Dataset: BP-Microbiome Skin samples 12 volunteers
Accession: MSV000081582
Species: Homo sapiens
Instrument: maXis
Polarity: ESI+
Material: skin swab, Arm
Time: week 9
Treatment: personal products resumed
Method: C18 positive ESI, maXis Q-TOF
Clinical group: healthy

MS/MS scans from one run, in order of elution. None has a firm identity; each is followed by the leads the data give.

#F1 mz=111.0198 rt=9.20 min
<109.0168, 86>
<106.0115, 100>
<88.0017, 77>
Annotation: Best ion formula, uncertain: C2H8O3P+. This scan alone may not settle the call. Much of the strong signal is not assigned to this ion.

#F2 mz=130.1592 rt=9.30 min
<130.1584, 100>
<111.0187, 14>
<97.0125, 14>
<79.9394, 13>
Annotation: Best ion formula, uncertain: C8H20N+.

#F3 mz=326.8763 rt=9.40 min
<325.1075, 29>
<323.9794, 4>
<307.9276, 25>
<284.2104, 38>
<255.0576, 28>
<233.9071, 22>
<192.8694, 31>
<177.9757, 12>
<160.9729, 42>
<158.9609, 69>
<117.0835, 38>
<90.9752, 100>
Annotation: Probably not a sample metabolite as such: salt cluster ion, C2H4O4Cl2F3Na3K+. This scan alone may not settle the call.
